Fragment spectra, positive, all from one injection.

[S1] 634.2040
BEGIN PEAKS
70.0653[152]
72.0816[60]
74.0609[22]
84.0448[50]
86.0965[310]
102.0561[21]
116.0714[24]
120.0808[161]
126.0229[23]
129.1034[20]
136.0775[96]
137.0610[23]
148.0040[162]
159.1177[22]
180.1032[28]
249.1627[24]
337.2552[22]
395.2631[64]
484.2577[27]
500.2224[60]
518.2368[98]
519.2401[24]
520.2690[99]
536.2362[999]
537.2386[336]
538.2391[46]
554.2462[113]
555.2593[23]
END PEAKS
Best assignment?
Losses from the precursor: SO3 to 554.2462. Fragments with one fitting formula: 120.0808 C8H10N+, 86.0965 C5H12N+, 84.0448 C4H6NO+, 72.0816 C4H10N+, 70.0653 C4H8N+. Commonly read as 120.0808 (phenylalanine immonium), 86.0965 (leucine or isoleucine immonium), 70.0653 (proline immonium), though other structures fit. RT 3.4 min.

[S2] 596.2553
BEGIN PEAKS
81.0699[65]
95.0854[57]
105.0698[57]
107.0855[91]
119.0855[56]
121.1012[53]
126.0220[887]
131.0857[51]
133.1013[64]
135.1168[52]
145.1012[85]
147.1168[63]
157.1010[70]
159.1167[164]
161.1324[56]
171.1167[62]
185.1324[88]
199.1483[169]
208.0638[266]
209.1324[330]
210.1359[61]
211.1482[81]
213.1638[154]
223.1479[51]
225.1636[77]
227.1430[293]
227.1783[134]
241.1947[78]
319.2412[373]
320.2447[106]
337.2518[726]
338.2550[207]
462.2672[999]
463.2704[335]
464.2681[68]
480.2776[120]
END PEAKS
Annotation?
[M+H]+ of C26H45NO10S2; a weak lead is 3-Sulfocholyltaurine, CC(CCC(=O)NCCS(=O)(=O)O)C1CCC2C3C(O)CC4CC(OS(=O)(=O)O)CCC4(C)C3CC(O)C12C or something close to it. Likely class: Steroids and steroid derivatives. RT 3.4 min.
Possible structures for C26H45NO10S2 [M+H]+ (probability): 3-Sulfocholyltaurine, CC(CCC(=O)NCCS(=O)(=O)O)C1CCC2C3C(O)CC4CC(OS(=O)(=O)O)CCC4(C)C3CC(O)C12C 40%; CC(CCC(=O)NCCS(=O)(=O)O)C1CCC2C3C(OS(=O)(=O)O)CC4CC(O)CCC4(C)C3CC(O)C12C 13%; CC(CCC(=O)NCCS(=O)(=O)O)C1CCC2C3C(OS(=O)(=O)O)C(O)C4CC(O)CCC4(C)C3CCC12C 6%; none of these 41%
Peak assignments: m/z 464.2681 C22H42NO7S+; m/z 337.2518 C24H33O+; m/z 319.2412 C24H31+; m/z 241.1947 C18H25+; m/z 227.1783 C17H23+; m/z 227.1430 C16H19O+; m/z 225.1636 C17H21+; m/z 223.1479 C17H19+; m/z 213.1638 C16H21+; m/z 211.1482 C16H19+; m/z 209.1324 C16H17+; m/z 208.0638 C7H14NO4S+; m/z 199.1483 C15H19+; m/z 185.1324 C14H17+; m/z 171.1167 C13H15+; m/z 161.1324 C12H17+; m/z 159.1167 C12H15+; m/z 157.1010 C12H13+; m/z 147.1168 C11H15+; m/z 145.1012 C11H13+; m/z 135.1168 C10H15+; m/z 133.1013 C10H13+; m/z 131.0857 C10H11+; m/z 126.0220 C2H8NO3S+; m/z 121.1012 C9H13+; m/z 119.0855 C9H11+; m/z 107.0855 C8H11+; m/z 105.0698 C8H9+; m/z 95.0854 C7H11+; m/z 81.0699 C6H9+

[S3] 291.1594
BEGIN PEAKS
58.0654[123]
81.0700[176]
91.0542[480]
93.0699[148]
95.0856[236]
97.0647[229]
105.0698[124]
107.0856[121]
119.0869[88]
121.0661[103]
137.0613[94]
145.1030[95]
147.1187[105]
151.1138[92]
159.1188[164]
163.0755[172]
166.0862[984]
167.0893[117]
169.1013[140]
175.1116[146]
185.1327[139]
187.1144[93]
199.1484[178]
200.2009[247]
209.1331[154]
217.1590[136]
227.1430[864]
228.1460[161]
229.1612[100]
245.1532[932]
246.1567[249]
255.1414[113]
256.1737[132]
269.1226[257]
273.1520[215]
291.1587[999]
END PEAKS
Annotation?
Likely formula C17H22O4 ([M+H]+, ion C17H23O4+). RT 3.4 min.
Peak assignments: m/z 291.1587 C17H23O4+ precursor; m/z 245.1532 C16H21O2+ loss of CH2O2; m/z 227.1430 C16H19O+ loss of CH2O2 + H2O; m/z 217.1590 C15H21O+ loss of C2H2O3; m/z 209.1331 C16H17+ loss of CH6O4; m/z 199.1484 C15H19+ loss of C2H4O4; m/z 185.1327 C14H17+; m/z 175.1116 C12H15O+; m/z 169.1013 C13H13+; m/z 163.0755 C10H11O2+; m/z 107.0856 C8H11+; m/z 105.0698 C8H9+; m/z 97.0647 C6H9O+; m/z 95.0856 C7H11+; m/z 93.0699 C7H9+; m/z 91.0542 C7H7+; m/z 81.0700 C6H9+

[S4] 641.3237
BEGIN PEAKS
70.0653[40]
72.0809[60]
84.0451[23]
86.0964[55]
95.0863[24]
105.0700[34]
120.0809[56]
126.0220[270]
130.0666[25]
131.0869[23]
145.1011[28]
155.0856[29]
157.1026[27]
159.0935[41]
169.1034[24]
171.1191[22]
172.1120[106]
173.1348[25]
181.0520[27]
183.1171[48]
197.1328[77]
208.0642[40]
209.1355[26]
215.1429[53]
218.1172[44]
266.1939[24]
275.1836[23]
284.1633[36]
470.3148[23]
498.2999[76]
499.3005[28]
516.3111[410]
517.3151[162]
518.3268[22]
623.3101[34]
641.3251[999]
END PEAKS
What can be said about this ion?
Fragments with one fitting formula: 172.1120 C12H14N+, 155.0856 C12H11+, 145.1011 C11H13+, 120.0809 C8H10N+, 105.0700 C8H9+, 95.0863 C7H11+, 86.0964 C5H12N+, 84.0451 C4H6NO+, 72.0809 C4H10N+, 70.0653 C4H8N+. Candidate ion formulas, none certain: C38H45N2O7+ 0.09; C28H54N2O10PS+ 0.08. RT 3.4 min.

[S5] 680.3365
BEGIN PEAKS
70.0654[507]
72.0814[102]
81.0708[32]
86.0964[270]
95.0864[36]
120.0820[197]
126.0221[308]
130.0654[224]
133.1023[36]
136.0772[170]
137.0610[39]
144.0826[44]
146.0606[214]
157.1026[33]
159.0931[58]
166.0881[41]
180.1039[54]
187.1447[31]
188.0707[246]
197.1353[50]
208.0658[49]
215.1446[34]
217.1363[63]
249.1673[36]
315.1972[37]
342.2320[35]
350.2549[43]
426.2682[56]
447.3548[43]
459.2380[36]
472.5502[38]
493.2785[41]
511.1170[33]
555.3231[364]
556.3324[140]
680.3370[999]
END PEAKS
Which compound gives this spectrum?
Fragments with one fitting formula: 137.0610 C8H9O2+, 133.1023 C10H13+, 130.0654 C9H8N+, 120.0820 C8H10N+, 95.0864 C7H11+, 86.0964 C5H12N+, 81.0708 C6H9+, 72.0814 C4H10N+, 70.0654 C4H8N+. Commonly read as 130.0654 (indole methylene), 120.0820 (phenylalanine immonium), 86.0964 (leucine or isoleucine immonium), though other structures fit. RT 3.5 min.

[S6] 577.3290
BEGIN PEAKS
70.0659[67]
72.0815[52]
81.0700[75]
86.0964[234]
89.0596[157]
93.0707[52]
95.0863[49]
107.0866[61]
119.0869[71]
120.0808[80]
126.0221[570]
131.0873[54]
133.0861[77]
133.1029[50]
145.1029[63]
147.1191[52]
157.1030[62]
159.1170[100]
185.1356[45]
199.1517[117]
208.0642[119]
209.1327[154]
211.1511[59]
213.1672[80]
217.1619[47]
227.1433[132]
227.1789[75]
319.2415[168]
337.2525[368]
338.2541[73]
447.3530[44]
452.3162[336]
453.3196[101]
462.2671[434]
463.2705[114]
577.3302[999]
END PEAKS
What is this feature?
Ion formula probably C31H49N2O6S+. Likely class: Steroids and steroid derivatives. RT 3.5 min.
Peak assignments: m/z 577.3302 C31H49N2O6S+ precursor; m/z 227.1789 C17H23+; m/z 227.1433 C16H19O+; m/z 217.1619 C12H25OS+; m/z 213.1672 C13H25S+; m/z 211.1511 C13H23S+; m/z 208.0642 C7H14NO4S+; m/z 199.1517 C12H23S+; m/z 185.1356 C11H21S+; m/z 159.1170 C12H15+; m/z 147.1191 C8H19S+; m/z 126.0221 C2H8NO3S+; m/z 120.0808 C8H10N+; m/z 107.0866 C8H11+; m/z 95.0863 C7H11+; m/z 93.0707 C7H9+; m/z 86.0964 C5H12N+; m/z 81.0700 C6H9+; m/z 72.0815 C4H10N+; m/z 70.0659 C4H8N+

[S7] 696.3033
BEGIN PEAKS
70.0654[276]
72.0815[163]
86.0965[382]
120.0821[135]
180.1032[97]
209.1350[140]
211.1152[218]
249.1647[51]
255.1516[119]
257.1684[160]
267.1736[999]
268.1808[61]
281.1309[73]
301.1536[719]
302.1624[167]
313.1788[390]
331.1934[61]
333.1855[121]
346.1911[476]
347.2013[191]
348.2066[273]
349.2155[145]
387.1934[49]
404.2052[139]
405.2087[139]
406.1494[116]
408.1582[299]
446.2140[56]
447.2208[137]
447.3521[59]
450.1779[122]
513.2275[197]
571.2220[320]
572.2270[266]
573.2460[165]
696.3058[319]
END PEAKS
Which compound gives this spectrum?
Likely formula C35H45N5O8S ([M+H]+, ion C35H46N5O8S+). Likely class: Tetrapyrroles and derivatives. RT 3.5 min.
Peak assignments: m/z 696.3058 C35H46N5O8S+ precursor; m/z 257.1684 C13H25N2OS+; m/z 255.1516 C13H23N2OS+; m/z 211.1152 C12H19OS+; m/z 209.1350 C13H21S+; m/z 180.1032 C10H14NO2+; m/z 86.0965 C5H12N+; m/z 72.0815 C4H10N+; m/z 70.0654 C4H8N+

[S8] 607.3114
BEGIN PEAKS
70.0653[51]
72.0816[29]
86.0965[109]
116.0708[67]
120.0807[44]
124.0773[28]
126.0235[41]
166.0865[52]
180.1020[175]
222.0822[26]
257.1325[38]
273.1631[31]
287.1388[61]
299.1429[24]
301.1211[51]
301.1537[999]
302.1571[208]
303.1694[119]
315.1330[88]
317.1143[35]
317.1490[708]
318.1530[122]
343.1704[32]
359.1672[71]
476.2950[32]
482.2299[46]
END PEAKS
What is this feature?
Likely formula C33H42N4O7 ([M+H]+, ion C33H43N4O7+). Likely class: Tetrapyrroles and derivatives. RT 3.5 min.
Peak assignments: m/z 317.1490 C17H21N2O4+; m/z 315.1330 C17H19N2O4+; m/z 303.1694 C17H23N2O3+; m/z 301.1537 C17H21N2O3+; m/z 301.1211 C21H17O2+; m/z 287.1388 C16H19N2O3+; m/z 180.1020 C10H14NO2+; m/z 166.0865 C9H12NO2+; m/z 120.0807 C8H10N+; m/z 116.0708 C5H10NO2+; m/z 86.0965 C5H12N+; m/z 70.0653 C4H8N+

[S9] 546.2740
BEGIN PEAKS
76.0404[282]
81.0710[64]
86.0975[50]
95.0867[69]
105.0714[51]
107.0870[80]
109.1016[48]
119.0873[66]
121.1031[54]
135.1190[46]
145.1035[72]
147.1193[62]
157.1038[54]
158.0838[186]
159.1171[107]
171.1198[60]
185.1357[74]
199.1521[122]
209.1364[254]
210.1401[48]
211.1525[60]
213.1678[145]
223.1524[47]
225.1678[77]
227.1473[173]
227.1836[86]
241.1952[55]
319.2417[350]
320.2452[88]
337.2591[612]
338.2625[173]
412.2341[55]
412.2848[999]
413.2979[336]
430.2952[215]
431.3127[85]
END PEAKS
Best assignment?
Likely formula C26H43NO9S ([M+H]+, ion C26H44NO9S+). Likely class: Steroids and steroid derivatives. This scan alone may not settle the call. RT 3.5 min.
Possible structures for C26H43NO9S [M+H]+ (probability): CC(CCC(=O)NCC(=O)O)C1CCC2C3C(O)CC4CC(OS(=O)(=O)O)CCC4(C)C3CC(O)C12C 13%; CC(CCC(=O)NCC(=O)O)C1CCC2C3C(OS(=O)(=O)O)CC4CC(O)CCC4(C)C3CC(O)C12C 6%; none of these 81%
Peak assignments: m/z 412.2848 C23H42NO3S+; m/z 337.2591 C17H37O6+; m/z 319.2417 C24H31+; m/z 241.1952 C18H25+; m/z 227.1836 C14H27S+; m/z 227.1473 C13H23OS+; m/z 225.1678 C14H25S+; m/z 213.1678 C13H25S+; m/z 211.1525 C13H23S+; m/z 209.1364 C13H21S+; m/z 199.1521 C12H23S+; m/z 185.1357 C11H21S+; m/z 171.1198 C10H19S+; m/z 159.1171 C12H15+; m/z 157.1038 C9H17S+; m/z 147.1193 C8H19S+; m/z 145.1035 C8H17S+; m/z 109.1016 C8H13+; m/z 95.0867 C7H11+; m/z 86.0975 C5H12N+; m/z 81.0710 C6H9+; m/z 76.0404 C2H6NO2+

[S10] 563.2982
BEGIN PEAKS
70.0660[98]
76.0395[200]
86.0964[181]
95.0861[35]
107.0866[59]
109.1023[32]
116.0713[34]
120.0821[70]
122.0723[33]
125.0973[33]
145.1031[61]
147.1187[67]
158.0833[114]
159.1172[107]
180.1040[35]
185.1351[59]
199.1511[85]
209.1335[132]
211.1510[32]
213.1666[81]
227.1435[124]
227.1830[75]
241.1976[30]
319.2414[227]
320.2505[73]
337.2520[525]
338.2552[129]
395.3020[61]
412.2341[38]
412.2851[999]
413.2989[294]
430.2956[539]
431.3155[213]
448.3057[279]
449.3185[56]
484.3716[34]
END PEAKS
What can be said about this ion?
[M+NH4]+ of C26H43NO9S; a weak lead is CC(CCC(=O)NCC(=O)O)C1CCC2C3C(O)CC4CC(OS(=O)(=O)O)CCC4(C)C3CC(O)C12C or something close to it. Likely class: Steroids and steroid derivatives. RT 3.5 min.
Possible structures for C26H43NO9S [M+NH4]+ (probability): CC(CCC(=O)NCC(=O)O)C1CCC2C3C(O)CC4CC(OS(=O)(=O)O)CCC4(C)C3CC(O)C12C 27%; CC(CCC(=O)NCC(=O)O)C1CCC2C3C(OS(=O)(=O)O)CC4CC(O)CCC4(C)C3CC(O)C12C 8%; none of these 65%
Peak assignments: m/z 448.3057 C23H46NO5S+; m/z 430.2956 C23H44NO4S+; m/z 413.2989 C22H41N2O5+; m/z 412.2851 C23H42NO3S+; m/z 395.3020 C20H43O7+; m/z 227.1830 C14H27S+; m/z 227.1435 C16H19O+; m/z 213.1666 C13H25S+; m/z 199.1511 C12H23S+; m/z 185.1351 C11H21S+; m/z 159.1172 C12H15+; m/z 158.0833 C10H10N2+•; m/z 107.0866 C8H11+; m/z 86.0964 C5H12N+; m/z 76.0395 C2H6NO2+; m/z 70.0660 C4H8N+

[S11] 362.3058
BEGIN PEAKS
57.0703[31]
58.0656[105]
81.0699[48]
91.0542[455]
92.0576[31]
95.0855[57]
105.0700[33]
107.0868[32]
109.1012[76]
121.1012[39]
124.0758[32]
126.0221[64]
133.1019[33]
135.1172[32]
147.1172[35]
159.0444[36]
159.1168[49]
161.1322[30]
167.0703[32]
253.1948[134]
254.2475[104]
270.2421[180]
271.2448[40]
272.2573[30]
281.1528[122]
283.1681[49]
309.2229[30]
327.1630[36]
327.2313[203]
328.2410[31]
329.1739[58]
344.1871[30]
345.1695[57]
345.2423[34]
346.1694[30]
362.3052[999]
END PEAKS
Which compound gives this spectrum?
[M]+ of C23H40NO2; a weak lead is C[N+](C)(CCCCCCCCCCCCCC(=O)O)Cc1ccccc1 or something close to it. RT 3.5 min.
Possible structures for C23H40NO2 [M]+ (probability): C[N+](C)(CCCCCCCCCCCCCC(=O)O)Cc1ccccc1 41%; none of these 59%
Peak assignments: m/z 362.3052 C23H40NO2+ precursor; m/z 272.2573 C16H34NO2+ loss of C7H6; m/z 270.2421 C16H32NO2+ loss of C7H8; m/z 254.2475 C16H32NO+; m/z 161.1322 C12H17+; m/z 159.1168 C12H15+; m/z 147.1172 C11H15+; m/z 135.1172 C10H15+; m/z 133.1019 C10H13+; m/z 124.0758 C7H10NO+; m/z 121.1012 C9H13+; m/z 109.1012 C8H13+; m/z 107.0868 C8H11+; m/z 105.0700 C8H9+; m/z 95.0855 C7H11+; m/z 91.0542 C7H7+; m/z 81.0699 C6H9+; m/z 58.0656 C3H8N+; m/z 57.0703 C4H9+

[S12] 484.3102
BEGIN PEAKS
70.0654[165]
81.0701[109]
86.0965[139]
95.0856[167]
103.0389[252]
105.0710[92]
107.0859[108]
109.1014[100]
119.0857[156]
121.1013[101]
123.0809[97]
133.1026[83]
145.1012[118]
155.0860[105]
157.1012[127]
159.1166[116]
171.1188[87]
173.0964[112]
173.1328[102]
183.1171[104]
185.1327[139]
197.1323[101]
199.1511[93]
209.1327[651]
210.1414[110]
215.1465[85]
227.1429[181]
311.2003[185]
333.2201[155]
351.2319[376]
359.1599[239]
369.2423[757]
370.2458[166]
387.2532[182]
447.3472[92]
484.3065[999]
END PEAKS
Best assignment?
Fragments with one fitting formula: 173.1328 C13H17+, 159.1166 C12H15+, 157.1012 C12H13+, 155.0860 C12H11+, 145.1012 C11H13+, 121.1013 C9H13+, 119.0857 C9H11+, 109.1014 C8H13+, 107.0859 C8H11+, 105.0710 C8H9+, 103.0389 C4H7O3+, 95.0856 C7H11+, 86.0965 C5H12N+, 81.0701 C6H9+, 70.0654 C4H8N+. Commonly read as 86.0965 (leucine or isoleucine immonium), 70.0654 (proline immonium), though other structures fit. RT 3.5 min.

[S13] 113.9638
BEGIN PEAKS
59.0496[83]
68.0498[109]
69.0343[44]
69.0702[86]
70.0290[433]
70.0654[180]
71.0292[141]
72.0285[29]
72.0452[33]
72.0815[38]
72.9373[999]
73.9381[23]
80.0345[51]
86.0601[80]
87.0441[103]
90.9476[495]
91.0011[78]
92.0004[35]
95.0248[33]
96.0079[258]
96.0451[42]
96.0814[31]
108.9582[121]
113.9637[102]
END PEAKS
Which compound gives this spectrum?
Likely iron adduct ion: FeC2H4NO+. RT 3.5 min.

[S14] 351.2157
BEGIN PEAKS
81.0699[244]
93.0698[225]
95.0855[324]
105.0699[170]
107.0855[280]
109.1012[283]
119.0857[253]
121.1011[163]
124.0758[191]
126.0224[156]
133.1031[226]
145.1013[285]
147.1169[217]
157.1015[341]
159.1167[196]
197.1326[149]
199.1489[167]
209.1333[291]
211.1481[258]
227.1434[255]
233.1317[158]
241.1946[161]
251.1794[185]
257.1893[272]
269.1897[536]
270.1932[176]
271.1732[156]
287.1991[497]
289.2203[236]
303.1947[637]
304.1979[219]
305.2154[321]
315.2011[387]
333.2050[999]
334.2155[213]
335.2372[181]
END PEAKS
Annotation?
Losses from the precursor: H2O to 333.2050, CH2O2 + H2O to 287.1991. Fragments with one fitting formula: 159.1167 C12H15+, 157.1015 C12H13+, 147.1169 C11H15+, 145.1013 C11H13+, 121.1011 C9H13+, 119.0857 C9H11+, 109.1012 C8H13+, 107.0855 C8H11+, 105.0699 C8H9+, 95.0855 C7H11+, 93.0698 C7H9+, 81.0699 C6H9+. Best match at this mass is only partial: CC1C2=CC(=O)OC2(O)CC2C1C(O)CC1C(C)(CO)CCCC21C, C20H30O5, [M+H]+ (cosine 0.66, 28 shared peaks). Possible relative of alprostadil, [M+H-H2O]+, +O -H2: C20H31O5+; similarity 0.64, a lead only. RT 3.5 min.

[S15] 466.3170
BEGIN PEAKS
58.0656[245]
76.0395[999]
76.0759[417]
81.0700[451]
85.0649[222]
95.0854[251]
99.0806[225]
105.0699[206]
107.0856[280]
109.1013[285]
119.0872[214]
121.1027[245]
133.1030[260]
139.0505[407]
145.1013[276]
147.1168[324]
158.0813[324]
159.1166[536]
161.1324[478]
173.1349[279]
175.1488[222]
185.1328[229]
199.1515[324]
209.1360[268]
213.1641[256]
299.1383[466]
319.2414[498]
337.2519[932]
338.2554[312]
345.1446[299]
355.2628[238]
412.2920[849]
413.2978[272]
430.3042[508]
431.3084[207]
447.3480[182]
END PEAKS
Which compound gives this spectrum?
[M+H]+ of C26H43NO6; probably glycohyocholic acid, CC(CCC(=O)NCC(=O)O)C1CCC2C3C(O)C(O)C4CC(O)CCC4(C)C3CCC12C or a near isomer. Likely class: Steroids and steroid derivatives. RT 3.5 min.
Peak assignments: m/z 355.2628 C24H35O2+; m/z 337.2519 C24H33O+; m/z 319.2414 C24H31+; m/z 299.1383 C14H21NO6+•; m/z 213.1641 C16H21+; m/z 185.1328 C14H17+; m/z 175.1488 C13H19+; m/z 161.1324 C12H17+; m/z 159.1166 C12H15+; m/z 158.0813 C7H12NO3+; m/z 147.1168 C11H15+; m/z 145.1013 C11H13+; m/z 109.1013 C8H13+; m/z 107.0856 C8H11+; m/z 105.0699 C8H9+; m/z 99.0806 C6H11O+; m/z 95.0854 C7H11+; m/z 85.0649 C5H9O+; m/z 81.0700 C6H9+; m/z 76.0759 C3H10NO+; m/z 76.0395 C2H6NO2+; m/z 58.0656 C3H8N+

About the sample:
Species: Mus musculus
MS platform: Q-Exactive
Preparation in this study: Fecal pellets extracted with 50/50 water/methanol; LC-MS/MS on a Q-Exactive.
Genotype: LDLR knockout
Extract: 50/50 water/methanol
Dose: 6 weeks
Time: collection 10
Latitude and longitude as deposited: 32.84 N, 117.26 W
Medium: high-fat diet
Cage: 8
Material: feces
Treatment: room air control
Setting: On counter
Project: Mouse Fecal Metabolites
Tags: Mouse, Fecal, Feces
